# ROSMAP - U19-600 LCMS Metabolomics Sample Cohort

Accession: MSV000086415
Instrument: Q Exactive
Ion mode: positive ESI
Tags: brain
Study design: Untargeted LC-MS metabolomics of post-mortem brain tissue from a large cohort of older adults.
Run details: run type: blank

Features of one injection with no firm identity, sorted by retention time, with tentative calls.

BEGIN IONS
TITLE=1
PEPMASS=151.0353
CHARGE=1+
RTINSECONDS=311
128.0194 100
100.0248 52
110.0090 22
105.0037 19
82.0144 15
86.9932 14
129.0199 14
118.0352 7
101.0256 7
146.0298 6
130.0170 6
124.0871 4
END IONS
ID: Probably not a sample metabolite as such: magnesium adduct ion, MgC5H7N2O2+.

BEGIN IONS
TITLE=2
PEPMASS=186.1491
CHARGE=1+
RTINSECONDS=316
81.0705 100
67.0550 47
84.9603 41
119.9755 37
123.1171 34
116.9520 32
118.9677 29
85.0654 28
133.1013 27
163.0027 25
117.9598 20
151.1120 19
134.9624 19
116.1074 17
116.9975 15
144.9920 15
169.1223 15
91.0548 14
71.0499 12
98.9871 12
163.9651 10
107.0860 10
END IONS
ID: Likely formula C10H16O2 ([M+NH4]+, ion C10H20NO2+).
Peak formulas, by exact mass: 169.1223 = C10H17O2+ loss of NH3 | 151.1120 = C10H15O+ loss of H2O + NH3 | 133.1013 = C10H13+ loss of 2 H2O + NH3 | 123.1171 = C9H15+ loss of CH5NO2 | 107.0860 = C8H11+ loss of C2H9NO2 | 91.0548 = C7H7+ loss of C3H13NO2 | 85.0654 = C5H9O+ | 81.0705 = C6H9+ | 71.0499 = C4H7O+ | 67.0550 = C5H7+

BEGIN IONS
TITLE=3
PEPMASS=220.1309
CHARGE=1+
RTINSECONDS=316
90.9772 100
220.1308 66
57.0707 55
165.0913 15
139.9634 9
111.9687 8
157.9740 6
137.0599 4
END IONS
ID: Reads as inorganic or metal-containing ion. A better scan would help confirm this.

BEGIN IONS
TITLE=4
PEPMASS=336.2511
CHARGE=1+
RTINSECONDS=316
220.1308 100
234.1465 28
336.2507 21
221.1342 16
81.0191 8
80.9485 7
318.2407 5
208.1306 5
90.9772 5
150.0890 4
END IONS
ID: Likely formula C18H35NO3 ([M+Na]+, ion C18H35NNaO3+). A better scan would help confirm this.
Peak formulas, by exact mass: 336.2507 = C18H35NNaO3+ (precursor) | 318.2407 = C18H33NNaO2+ loss of H2O | 234.1465 = C12H21NNaO2+ | 220.1308 = C11H19NNaO2+ | 208.1306 = C10H19NNaO2+ | 150.0890 = C7H13NNaO+

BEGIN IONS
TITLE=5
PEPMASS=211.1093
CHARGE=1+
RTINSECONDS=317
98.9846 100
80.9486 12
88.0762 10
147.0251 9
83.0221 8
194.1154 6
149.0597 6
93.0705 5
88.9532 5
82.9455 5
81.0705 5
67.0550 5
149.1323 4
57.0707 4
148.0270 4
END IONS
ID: Tentative composition C8H20O4P+. Class: Organic phosphoric acids and derivatives.
Peak formulas, by exact mass: 98.9846 = H4O4P+ | 93.0705 = C7H9+ | 81.0705 = C6H9+ | 67.0550 = C5H7+ | 57.0707 = C4H9+
Possible structures for C8H19O4P [M+H]+ (probability): Di-n-butyl phosphate, CCCCOP(=O)(O)OCCCC: 0.30 | something else: 0.70

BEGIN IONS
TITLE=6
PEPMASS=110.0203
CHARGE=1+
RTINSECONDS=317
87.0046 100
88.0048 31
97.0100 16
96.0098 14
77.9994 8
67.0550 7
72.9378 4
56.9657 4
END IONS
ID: Probably not a sample metabolite as such: magnesium adduct ion, MgC2H4N3O+.

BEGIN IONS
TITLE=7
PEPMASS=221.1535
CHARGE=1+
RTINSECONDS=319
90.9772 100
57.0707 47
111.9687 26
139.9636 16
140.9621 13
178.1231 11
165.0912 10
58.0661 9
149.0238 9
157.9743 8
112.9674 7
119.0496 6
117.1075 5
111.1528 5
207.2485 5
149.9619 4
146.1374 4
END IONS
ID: Likely formula C14H20O2 ([M+H]+, ion C14H21O2+). Some main peaks are unassigned, so the spectrum may be mixed.

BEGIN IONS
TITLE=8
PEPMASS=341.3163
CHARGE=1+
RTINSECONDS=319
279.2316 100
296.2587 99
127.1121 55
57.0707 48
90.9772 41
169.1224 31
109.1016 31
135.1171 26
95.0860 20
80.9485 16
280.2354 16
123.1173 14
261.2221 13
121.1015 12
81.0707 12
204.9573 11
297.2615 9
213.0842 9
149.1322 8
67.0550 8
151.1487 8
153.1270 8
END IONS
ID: Tentative composition C20H41N2O2+.
Peak formulas, by exact mass: 296.2587 = C18H34NO2+ loss of C2H7N | 169.1224 = C10H17O2+ | 153.1270 = C10H17O+ | 151.1487 = C11H19+ | 149.1322 = C11H17+ | 135.1171 = C10H15+ | 127.1121 = C8H15O+ | 123.1173 = C9H15+ | 121.1015 = C9H13+ | 109.1016 = C8H13+ | 95.0860 = C7H11+ | 81.0707 = C6H9+ | 67.0550 = C5H7+ | 57.0707 = C4H9+

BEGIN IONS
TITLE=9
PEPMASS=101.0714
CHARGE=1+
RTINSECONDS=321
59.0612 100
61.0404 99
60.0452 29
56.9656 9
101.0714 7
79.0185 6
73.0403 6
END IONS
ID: Tentative composition C4H9N2O+.
Peak formulas, by exact mass: 101.0714 = C4H9N2O+ (precursor) | 73.0403 = C2H5N2O+ loss of C2H4 | 60.0452 = C2H6NO+ loss of C2H3N | 59.0612 = C2H7N2+ loss of C2H2O

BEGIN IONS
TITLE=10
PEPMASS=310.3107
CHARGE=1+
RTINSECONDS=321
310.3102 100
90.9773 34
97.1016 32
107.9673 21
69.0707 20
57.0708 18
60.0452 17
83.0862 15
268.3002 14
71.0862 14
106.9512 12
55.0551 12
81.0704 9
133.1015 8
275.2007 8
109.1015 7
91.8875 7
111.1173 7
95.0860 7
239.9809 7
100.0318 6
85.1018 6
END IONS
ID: Likely formula C20H39NO ([M+H]+, ion C20H40NO+).
Peak formulas, by exact mass: 310.3102 = C20H40NO+ (precursor) | 268.3002 = C18H38N+ loss of C2H2O | 133.1015 = C10H13+ | 111.1173 = C8H15+ | 109.1015 = C8H13+ | 97.1016 = C7H13+ | 95.0860 = C7H11+ | 85.1018 = C6H13+ | 83.0862 = C6H11+ | 81.0704 = C6H9+ | 71.0862 = C5H11+ | 69.0707 = C5H9+ | 60.0452 = C2H6NO+ | 57.0708 = C4H9+ | 55.0551 = C4H7+

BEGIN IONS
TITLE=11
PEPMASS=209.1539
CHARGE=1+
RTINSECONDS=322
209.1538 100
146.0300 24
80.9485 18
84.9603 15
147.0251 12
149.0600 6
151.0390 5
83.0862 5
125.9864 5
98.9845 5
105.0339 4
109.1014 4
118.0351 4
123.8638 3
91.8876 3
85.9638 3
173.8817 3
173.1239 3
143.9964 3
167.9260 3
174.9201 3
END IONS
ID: Tentative composition C13H21O2+. A better scan would help confirm this.

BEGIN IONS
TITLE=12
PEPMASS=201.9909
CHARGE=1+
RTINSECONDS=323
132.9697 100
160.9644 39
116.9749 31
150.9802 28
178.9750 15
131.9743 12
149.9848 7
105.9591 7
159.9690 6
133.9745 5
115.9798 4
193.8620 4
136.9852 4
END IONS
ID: Reads as inorganic or metal-containing ion.

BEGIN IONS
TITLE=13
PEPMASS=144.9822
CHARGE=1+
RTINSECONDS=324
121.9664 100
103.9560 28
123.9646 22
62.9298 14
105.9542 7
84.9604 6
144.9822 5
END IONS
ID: Reads as inorganic or metal-containing ion.

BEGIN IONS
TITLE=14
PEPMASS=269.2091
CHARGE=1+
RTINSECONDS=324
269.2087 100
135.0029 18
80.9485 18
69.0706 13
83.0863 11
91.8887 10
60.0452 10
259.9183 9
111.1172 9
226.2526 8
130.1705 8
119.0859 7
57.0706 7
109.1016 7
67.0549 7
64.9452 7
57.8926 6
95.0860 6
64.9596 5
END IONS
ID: Tentative composition C14H30NaO3+.

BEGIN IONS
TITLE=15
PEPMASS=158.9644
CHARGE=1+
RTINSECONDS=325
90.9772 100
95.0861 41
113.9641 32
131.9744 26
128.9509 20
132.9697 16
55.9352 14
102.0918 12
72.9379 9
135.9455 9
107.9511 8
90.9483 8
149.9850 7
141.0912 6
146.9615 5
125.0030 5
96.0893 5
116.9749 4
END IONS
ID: Reads as inorganic or metal-containing ion.
